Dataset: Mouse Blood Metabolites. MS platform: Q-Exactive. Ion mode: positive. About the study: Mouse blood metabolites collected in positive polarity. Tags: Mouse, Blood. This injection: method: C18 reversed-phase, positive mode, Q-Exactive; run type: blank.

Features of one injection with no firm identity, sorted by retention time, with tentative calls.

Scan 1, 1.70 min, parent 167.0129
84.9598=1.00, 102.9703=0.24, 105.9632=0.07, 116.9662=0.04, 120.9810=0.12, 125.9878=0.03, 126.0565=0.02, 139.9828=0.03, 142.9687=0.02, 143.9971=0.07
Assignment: Reads as inorganic or metal-containing ion. Confidence 0.80.

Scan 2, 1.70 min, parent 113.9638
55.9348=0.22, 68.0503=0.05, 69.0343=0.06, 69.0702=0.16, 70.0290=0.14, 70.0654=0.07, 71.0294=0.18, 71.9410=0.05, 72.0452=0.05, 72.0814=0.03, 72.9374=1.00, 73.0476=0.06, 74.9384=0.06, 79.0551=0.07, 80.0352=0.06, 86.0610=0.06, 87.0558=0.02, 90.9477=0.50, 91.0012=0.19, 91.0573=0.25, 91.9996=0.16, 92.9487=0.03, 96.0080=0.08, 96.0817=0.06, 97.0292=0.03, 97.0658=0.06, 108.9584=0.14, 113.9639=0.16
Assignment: Reads as iron adduct ion (FeC2H4NO+). Confidence 0.97.

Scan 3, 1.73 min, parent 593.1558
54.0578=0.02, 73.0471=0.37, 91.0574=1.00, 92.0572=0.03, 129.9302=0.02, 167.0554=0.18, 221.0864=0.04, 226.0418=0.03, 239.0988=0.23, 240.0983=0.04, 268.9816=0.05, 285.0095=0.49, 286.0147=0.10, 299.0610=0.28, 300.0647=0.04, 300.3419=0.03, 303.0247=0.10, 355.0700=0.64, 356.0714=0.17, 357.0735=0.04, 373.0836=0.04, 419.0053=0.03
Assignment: Reads as siloxane background ion. Confidence 0.95.

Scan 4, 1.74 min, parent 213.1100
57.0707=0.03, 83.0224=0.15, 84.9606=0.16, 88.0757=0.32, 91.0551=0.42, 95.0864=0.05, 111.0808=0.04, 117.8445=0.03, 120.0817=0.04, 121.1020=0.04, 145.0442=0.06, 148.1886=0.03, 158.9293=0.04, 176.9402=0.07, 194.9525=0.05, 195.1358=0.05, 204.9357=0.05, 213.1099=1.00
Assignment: Low-mass fragments fit 88.0757 C4H10NO+, 57.0707 C4H9+.

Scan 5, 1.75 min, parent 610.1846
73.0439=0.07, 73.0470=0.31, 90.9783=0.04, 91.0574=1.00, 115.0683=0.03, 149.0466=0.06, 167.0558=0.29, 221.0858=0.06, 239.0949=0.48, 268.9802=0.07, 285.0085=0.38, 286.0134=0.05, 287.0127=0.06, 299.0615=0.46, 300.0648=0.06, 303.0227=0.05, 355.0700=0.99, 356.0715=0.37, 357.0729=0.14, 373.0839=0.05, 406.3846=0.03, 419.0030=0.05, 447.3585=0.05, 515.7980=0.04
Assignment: Reads as siloxane background ion. Confidence 0.95.

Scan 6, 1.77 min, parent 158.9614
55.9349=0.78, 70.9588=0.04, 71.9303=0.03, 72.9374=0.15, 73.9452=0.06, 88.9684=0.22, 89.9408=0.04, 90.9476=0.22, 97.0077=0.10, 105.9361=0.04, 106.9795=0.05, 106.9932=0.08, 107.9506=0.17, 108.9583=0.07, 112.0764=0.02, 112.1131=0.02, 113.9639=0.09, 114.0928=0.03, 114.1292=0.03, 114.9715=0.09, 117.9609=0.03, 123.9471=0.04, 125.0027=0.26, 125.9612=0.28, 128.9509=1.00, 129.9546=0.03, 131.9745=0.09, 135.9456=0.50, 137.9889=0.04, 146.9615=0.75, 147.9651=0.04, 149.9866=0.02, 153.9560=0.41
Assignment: Reads as inorganic or metal-containing ion. Confidence 0.80.

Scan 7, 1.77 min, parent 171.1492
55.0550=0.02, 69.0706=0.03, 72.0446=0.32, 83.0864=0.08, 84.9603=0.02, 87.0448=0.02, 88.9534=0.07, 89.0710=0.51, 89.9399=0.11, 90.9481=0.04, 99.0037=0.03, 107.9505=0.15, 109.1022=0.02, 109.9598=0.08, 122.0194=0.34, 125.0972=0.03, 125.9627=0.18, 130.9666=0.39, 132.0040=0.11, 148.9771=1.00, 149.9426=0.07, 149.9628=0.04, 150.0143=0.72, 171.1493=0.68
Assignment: The ion is C9H19N2O+. A better scan would help confirm this. Much of the strong signal is not assigned to this ion.

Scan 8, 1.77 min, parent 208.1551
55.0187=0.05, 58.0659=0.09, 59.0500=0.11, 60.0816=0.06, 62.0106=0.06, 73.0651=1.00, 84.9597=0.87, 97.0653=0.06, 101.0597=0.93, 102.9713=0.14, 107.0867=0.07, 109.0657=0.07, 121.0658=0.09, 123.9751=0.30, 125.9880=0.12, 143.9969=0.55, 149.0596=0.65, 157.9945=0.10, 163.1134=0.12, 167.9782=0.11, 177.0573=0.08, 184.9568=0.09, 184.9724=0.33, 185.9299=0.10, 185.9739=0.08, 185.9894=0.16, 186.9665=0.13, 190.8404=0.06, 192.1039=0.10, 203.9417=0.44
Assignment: Likely formula C9H18O4 ([M+NH4]+, ion C9H22NO4+). Much of the strong signal is not assigned to this ion.

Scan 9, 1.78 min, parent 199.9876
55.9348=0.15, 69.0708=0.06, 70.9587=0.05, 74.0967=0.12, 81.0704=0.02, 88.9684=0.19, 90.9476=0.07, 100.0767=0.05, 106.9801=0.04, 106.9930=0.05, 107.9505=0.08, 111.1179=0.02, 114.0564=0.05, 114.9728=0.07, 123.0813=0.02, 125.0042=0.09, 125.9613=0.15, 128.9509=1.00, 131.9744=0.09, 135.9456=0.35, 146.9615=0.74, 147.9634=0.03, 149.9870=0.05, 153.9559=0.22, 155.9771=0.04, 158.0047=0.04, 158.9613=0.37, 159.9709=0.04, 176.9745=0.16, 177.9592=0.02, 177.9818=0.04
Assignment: Reads as inorganic or metal-containing ion. Confidence 0.80.

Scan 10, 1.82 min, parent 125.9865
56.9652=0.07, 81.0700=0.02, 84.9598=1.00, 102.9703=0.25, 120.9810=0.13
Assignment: Reads as calcium adduct ion (CaC3H4NO2+). Confidence 0.65.

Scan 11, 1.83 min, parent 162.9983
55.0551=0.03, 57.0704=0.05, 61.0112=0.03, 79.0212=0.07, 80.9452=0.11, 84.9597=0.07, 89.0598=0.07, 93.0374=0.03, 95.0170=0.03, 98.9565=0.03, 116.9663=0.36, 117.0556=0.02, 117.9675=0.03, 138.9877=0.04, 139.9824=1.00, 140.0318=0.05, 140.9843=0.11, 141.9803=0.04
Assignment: Reads as inorganic or metal-containing ion. Confidence 0.80.

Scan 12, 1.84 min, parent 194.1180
58.0656=0.14 = C3H8N+, 89.0605=0.03, 93.0707=0.02 = C7H9+, 107.0501=0.02 = C7H7O+ loss of C4H9NO, 108.9622=0.02, 109.9589=0.17, 113.9642=0.02, 135.0443=0.51 = C8H7O2+ loss of C3H9N, 136.0478=0.05, 149.0611=0.01, 149.9635=0.02, 153.9505=0.04, 171.9614=0.04, 172.9541=0.02, 172.9804=0.03, 194.1179=1.00 = precursor
Assignment: Best ion formula, uncertain: C11H16NO2+. Confidence 0.88.
Candidates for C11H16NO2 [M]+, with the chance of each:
  0.26 (4-carboxyphenyl)methyl-trimethylazanium, C[N+](C)(C)Cc1ccc(C(=O)O)cc1
  0.03 (3-carboxyphenyl)methyl-trimethylazanium, C[N+](C)(C)Cc1cccc(C(=O)O)c1
  0.71 something else

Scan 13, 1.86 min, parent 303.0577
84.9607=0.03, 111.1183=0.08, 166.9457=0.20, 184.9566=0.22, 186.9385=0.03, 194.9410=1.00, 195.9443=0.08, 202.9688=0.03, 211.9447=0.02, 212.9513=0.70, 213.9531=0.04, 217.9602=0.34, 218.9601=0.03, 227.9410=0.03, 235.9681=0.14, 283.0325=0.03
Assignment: Reads as inorganic or metal-containing ion. Confidence 0.80.

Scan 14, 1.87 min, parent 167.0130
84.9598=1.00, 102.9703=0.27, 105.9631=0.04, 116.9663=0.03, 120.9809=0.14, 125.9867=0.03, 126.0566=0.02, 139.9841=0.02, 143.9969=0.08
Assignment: Reads as inorganic or metal-containing ion. Confidence 0.80.

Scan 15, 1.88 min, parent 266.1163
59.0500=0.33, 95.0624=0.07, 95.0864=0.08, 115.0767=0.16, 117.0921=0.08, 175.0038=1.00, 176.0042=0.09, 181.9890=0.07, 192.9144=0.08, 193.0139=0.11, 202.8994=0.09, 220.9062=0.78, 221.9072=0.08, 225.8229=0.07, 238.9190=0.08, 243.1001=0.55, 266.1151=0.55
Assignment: Best ion formula, uncertain: C12H21KNO3+. This ion alone may not settle the call. Much of the strong signal is not assigned to this ion.

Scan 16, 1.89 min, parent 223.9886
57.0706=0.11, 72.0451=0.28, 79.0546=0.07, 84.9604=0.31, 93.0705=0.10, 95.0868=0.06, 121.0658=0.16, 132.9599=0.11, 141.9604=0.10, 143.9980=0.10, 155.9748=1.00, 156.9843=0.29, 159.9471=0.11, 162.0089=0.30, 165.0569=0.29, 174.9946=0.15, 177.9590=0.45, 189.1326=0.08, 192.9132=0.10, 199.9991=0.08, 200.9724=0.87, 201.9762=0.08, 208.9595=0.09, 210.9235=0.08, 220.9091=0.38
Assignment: Reads as inorganic or metal-containing ion. Confidence 0.80.
